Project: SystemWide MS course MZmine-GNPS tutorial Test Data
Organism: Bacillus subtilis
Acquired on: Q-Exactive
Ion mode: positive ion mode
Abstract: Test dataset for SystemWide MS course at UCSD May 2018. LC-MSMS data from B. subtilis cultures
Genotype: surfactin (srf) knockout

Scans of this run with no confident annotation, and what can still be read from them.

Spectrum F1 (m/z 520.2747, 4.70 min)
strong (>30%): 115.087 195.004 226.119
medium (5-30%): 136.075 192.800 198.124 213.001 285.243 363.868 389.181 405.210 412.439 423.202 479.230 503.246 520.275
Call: Likely formula C25H37N5O7 ([M+H]+, ion C25H38N5O7+). A better scan would help confirm this. Estimated probability 0.78.
Peaks:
- 115.087 C5H11N2O+
- 136.075 C8H10NO+
- 198.124 C9H16N3O2+
- 226.119 C10H16N3O3+
- 285.243 C17H33O3+
- 389.181 C19H25N4O5+
- 423.202 C23H27N4O4+
- 520.275 C25H38N5O7+ precursor

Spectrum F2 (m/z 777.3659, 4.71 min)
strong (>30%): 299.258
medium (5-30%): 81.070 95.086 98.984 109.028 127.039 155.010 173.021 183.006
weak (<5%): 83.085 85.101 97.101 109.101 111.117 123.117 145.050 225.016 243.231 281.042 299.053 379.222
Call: Low-mass fragments fit 127.039 C6H7O3+, 109.028 C6H5O2+, 95.086 C7H11+, 81.070 C6H9+. Formula: undetermined. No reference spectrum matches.

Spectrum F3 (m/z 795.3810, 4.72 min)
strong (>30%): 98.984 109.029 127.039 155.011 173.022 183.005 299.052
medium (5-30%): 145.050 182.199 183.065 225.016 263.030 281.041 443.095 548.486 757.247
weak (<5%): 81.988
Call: Ion formula probably C33H64O19P+. Estimated probability 0.54.
Peaks:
- 98.984 H4O4P+
- 109.029 C6H5O2+
- 127.039 C6H7O3+
- 145.050 C6H9O4+
- 155.011 C3H8O5P+
- 173.022 C3H10O6P+
- 183.005 C4H8O6P+
- 183.065 C9H11O4+
- 225.016 C6H10O7P+
- 299.052 C9H16O9P+

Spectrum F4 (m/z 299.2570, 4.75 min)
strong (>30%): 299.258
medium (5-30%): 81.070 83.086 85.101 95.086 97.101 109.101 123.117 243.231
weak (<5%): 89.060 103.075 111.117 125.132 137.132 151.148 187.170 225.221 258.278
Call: A weak lead: MG 15:0, C18H36O4, [M+H-H2O]+. Estimated probability 0.63.
Peaks:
- 81.070 C6H9+
- 83.086 C6H11+
- 85.101 C6H13+
- 95.086 C7H11+
- 97.101 C7H13+
- 103.075 C5H11O2+
- 109.101 C8H13+
- 111.117 C8H15+
- 123.117 C9H15+
- 125.132 C9H17+
- 137.132 C10H17+
- 151.148 C11H19+
- 243.231 C15H31O2+
- 299.258 C18H35O3+ precursor

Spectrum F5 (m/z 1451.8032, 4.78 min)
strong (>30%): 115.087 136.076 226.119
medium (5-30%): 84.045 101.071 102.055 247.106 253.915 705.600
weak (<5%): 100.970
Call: Low-mass fragments fit 136.076 C8H10NO+, 115.087 C5H11N2O+, 102.055 C4H8NO2+, 101.071 C4H9N2O+, 84.045 C4H6NO+. Possible markers: 136.076 (tyrosine immonium), 84.045 (glutamate or glutamine fragment). Formula: undetermined. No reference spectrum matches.

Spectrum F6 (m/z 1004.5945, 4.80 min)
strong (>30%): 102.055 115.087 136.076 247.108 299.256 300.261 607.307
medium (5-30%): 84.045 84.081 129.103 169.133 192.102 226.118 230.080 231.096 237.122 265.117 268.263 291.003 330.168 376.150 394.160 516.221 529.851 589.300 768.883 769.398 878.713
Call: Low-mass fragments fit 169.133 C9H17N2O+, 136.076 C8H10NO+, 129.103 C6H13N2O+, 115.087 C5H11N2O+, 102.055 C4H8NO2+, 84.081 C5H10N+, 84.045 C4H6NO+. Possible markers: 136.076 (tyrosine immonium), 84.081 (lysine or pipecolate immonium). Formula: undetermined. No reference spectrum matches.

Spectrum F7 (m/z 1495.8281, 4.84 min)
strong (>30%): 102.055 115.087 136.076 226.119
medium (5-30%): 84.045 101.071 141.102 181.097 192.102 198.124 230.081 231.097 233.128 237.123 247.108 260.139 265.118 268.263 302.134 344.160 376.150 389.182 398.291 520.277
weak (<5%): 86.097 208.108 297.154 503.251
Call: Ion formula probably C73H115N12O21+. This ion alone may not settle the call. Estimated probability 0.55.
Peaks:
- 84.045 C4H6NO+
- 86.097 C5H12N+
- 101.071 C4H9N2O+
- 102.055 C4H8NO2+
- 115.087 C5H11N2O+
- 136.076 C8H10NO+
- 141.102 C7H13N2O+
- 181.097 C9H13N2O2+
- 192.102 C11H14NO2+
- 198.124 C9H16N3O2+
- 208.108 C10H14N3O2+
- 226.119 C10H16N3O3+
- 230.081 C13H12NO3+
- 231.097 C9H15N2O5+
- 233.128 C13H17N2O2+
- 237.123 C12H17N2O3+
- 247.108 C13H15N2O3+
- 260.139 C14H18N3O2+
- 265.118 C13H17N2O4+
- 268.263 C17H34NO+
- 302.134 C12H20N3O6+
- 344.160 C18H22N3O4+

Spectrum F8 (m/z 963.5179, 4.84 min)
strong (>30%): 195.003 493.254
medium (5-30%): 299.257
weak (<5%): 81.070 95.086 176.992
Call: Ion formula probably C42H86NaO18P2+. Likely class: Glycerophospholipids. Estimated probability 0.84.
Peaks:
- 195.003 C3H9NaO6P+
- 299.257 C18H35O3+

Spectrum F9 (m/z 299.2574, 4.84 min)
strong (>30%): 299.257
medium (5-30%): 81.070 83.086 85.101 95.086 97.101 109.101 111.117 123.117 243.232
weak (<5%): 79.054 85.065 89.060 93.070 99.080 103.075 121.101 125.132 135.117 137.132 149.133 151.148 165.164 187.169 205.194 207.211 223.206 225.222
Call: A weak lead: MG 15:0, C18H36O4, [M+H-H2O]+. Estimated probability 0.63.
Peaks:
- 81.070 C6H9+
- 83.086 C6H11+
- 85.101 C6H13+
- 95.086 C7H11+
- 97.101 C7H13+
- 103.075 C5H11O2+
- 109.101 C8H13+
- 111.117 C8H15+
- 123.117 C9H15+
- 125.132 C9H17+
- 137.132 C10H17+
- 151.148 C11H19+
- 207.211 C15H27+
- 243.232 C15H31O2+
- 299.257 C18H35O3+ precursor

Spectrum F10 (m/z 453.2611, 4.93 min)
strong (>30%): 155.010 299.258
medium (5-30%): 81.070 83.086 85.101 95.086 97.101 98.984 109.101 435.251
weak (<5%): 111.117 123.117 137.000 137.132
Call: Ion formula probably C21H42O8P+. Likely class: Glycerophospholipids. Estimated probability 0.70.
Peaks:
- 81.070 C6H9+
- 83.086 C6H11+
- 85.101 C6H13+
- 95.086 C7H11+
- 97.101 C7H13+
- 98.984 H4O4P+
- 109.101 C8H13+
- 123.117 C9H15+
- 137.000 C3H6O4P+
- 155.010 C3H8O5P+
- 299.258 C18H35O3+
- 435.251 C21H40O7P+

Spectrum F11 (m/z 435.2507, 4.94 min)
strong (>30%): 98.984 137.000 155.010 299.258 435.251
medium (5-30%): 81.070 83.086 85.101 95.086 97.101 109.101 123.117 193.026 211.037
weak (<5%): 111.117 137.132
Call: A weak lead: LPG 15:0, C21H43O9P, [M+H-2H2O]+. Estimated probability 0.62.
Peaks:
- 81.070 C6H9+
- 83.086 C6H11+
- 85.101 C6H13+
- 95.086 C7H11+
- 97.101 C7H13+
- 98.984 H4O4P+
- 109.101 C8H13+
- 111.117 C8H15+
- 123.117 C9H15+
- 137.000 C3H6O4P+
- 155.010 C3H8O5P+
- 193.026 C6H10O5P+
- 211.037 C6H12O6P+
- 299.258 C18H35O3+
- 435.251 C21H40O7P+ precursor

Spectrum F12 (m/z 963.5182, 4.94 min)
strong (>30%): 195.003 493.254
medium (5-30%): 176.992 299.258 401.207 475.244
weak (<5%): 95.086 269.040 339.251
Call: Ion formula probably C42H86NaO18P2+. Likely class: Glycerophospholipids. Estimated probability 0.86.
Peaks:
- 176.992 C3H7NaO5P+
- 195.003 C3H9NaO6P+
- 299.258 C18H35O3+
- 401.207 C18H35NaO6P+

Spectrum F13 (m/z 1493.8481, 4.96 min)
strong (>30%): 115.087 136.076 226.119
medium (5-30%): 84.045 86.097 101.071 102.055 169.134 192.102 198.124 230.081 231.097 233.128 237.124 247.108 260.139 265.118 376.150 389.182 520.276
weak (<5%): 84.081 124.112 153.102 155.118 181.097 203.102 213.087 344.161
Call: Ion formula probably C74H117N12O20+. This ion alone may not settle the call. Estimated probability 0.83.
Peaks:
- 84.045 C4H6NO+
- 86.097 C5H12N+
- 101.071 C4H9N2O+
- 102.055 C4H8NO2+
- 115.087 C5H11N2O+
- 136.076 C8H10NO+
- 153.102 C8H13N2O+
- 155.118 C8H15N2O+
- 169.134 C9H17N2O+
- 181.097 C9H13N2O2+
- 192.102 C11H14NO2+
- 198.124 C9H16N3O2+
- 203.102 C8H15N2O4+
- 213.087 C9H13N2O4+
- 226.119 C10H16N3O3+
- 230.081 C13H12NO3+
- 231.097 C9H15N2O5+
- 233.128 C13H17N2O2+
- 237.124 C12H17N2O3+
- 247.108 C13H15N2O3+
- 260.139 C14H18N3O2+
- 265.118 C13H17N2O4+

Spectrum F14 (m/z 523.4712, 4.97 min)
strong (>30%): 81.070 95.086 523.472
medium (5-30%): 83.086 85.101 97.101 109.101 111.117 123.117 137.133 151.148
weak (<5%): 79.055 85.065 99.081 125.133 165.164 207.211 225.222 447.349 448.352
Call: Ion formula probably C33H63O4+. Estimated probability 0.66.
Peaks:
- 81.070 C6H9+
- 83.086 C6H11+
- 85.101 C6H13+
- 95.086 C7H11+
- 97.101 C7H13+
- 109.101 C8H13+
- 111.117 C8H15+
- 123.117 C9H15+
- 125.133 C9H17+
- 137.133 C10H17+
- 151.148 C11H19+
- 207.211 C15H27+
- 225.222 C15H29O+
- 523.472 C33H63O4+ precursor

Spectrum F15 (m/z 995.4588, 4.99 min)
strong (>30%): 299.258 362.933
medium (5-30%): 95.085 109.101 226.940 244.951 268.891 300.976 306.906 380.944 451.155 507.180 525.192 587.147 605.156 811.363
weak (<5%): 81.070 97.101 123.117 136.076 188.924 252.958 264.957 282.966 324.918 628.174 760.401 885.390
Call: Low-mass fragments fit 109.101 C8H13+, 95.085 C7H11+. Formula: undetermined. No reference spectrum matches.

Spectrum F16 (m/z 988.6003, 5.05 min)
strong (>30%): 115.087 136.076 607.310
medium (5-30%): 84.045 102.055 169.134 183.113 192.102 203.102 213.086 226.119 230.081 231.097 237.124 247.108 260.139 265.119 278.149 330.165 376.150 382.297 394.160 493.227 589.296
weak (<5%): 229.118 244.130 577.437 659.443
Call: Low-mass fragments fit 169.134 C9H17N2O+, 136.076 C8H10NO+, 115.087 C5H11N2O+, 102.055 C4H8NO2+, 84.045 C4H6NO+. Possible markers: 136.076 (tyrosine immonium), 84.045 (glutamate or glutamine fragment). Formula: undetermined. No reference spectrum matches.

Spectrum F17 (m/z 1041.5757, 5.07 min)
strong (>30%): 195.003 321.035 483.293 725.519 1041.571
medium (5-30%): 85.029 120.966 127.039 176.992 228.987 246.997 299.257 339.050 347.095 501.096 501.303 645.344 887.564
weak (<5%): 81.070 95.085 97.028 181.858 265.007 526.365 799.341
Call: Low-mass fragments fit 97.028 C5H5O2+, 85.029 C4H5O2+. Formula: undetermined. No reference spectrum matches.

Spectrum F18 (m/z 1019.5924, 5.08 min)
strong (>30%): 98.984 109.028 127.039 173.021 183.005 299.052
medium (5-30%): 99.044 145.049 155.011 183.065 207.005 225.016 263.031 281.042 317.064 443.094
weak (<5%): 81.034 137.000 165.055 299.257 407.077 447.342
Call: Low-mass fragments fit 127.039 C6H7O3+, 109.028 C6H5O2+, 99.044 C5H7O2+. Formula: undetermined. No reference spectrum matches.

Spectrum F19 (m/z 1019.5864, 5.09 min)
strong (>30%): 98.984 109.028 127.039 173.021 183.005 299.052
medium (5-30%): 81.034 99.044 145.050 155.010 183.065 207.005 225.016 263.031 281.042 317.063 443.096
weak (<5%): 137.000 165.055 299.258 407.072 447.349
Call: Low-mass fragments fit 145.050 C6H9O4+, 127.039 C6H7O3+, 109.028 C6H5O2+, 99.044 C5H7O2+, 81.034 C5H5O+. Formula: undetermined. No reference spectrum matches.
